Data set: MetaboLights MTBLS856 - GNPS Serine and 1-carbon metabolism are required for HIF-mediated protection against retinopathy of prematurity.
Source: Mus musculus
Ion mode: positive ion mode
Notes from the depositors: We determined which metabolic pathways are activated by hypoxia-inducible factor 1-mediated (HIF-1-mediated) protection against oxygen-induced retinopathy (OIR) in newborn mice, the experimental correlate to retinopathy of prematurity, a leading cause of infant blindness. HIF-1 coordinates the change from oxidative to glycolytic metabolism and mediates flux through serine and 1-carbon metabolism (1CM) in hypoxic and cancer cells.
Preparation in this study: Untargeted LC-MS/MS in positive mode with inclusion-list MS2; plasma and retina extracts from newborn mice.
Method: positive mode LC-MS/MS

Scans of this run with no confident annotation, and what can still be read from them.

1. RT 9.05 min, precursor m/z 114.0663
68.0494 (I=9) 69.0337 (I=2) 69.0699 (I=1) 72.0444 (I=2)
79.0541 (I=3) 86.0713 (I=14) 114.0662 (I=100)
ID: Tentatively Creatinine, CN1CC(=O)NC1=N or a related isomer (C4H7N3O, [M+H]+).
Structure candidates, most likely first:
  Creatinine, CN1CC(=O)NC1=N as [M+H]+: 0.26
  Creatine, CN(CC(=O)O)C(=N)N as [M+H-H2O]+: 0.12
  not listed: 0.62
Fragment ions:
  m/z 114.0662 C4H8N3O+ precursor
  m/z 86.0713 C3H8N3+ (loss of CO)
  m/z 72.0444 C3H6NO+ (loss of CH2N2)

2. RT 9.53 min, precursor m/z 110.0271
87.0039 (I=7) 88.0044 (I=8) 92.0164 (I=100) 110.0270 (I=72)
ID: [M+H]+ of C2H7NO2S; best candidate, uncertain: Hypotaurine, NCCS(=O)O.
Structure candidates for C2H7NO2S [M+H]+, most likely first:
  Hypotaurine, NCCS(=O)O: 0.70
  CN(C)[SH](=O)=O: 0.06
  not listed: 0.24
Fragment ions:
  m/z 110.0270 C2H8NO2S+ precursor
  m/z 92.0164 C2H6NOS+ (loss of H2O)

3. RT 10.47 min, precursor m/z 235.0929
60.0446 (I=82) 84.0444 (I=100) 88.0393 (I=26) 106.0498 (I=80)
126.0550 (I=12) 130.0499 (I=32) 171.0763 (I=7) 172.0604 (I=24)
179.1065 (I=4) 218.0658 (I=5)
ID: [M+H]+ of C8H14N2O6, probably NC(CCC(=O)NC(CO)C(=O)O)C(=O)O. Class: Carboxylic acids and derivatives.
Structure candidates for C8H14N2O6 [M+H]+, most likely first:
  NC(CCC(=O)NC(CO)C(=O)O)C(=O)O: 0.77
  not listed: 0.23
Fragment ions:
  m/z 218.0658 C8H12NO6+ (loss of NH3)
  m/z 172.0604 C7H10NO4+ (loss of CH5NO2)
  m/z 171.0763 C7H11N2O3+ (loss of CH2O2 + H2O)
  m/z 130.0499 C5H8NO3+
  m/z 126.0550 C6H8NO2+
  m/z 106.0498 C3H8NO3+
  m/z 88.0393 C3H6NO2+
  m/z 84.0444 C4H6NO+
  m/z 60.0446 C2H6NO+
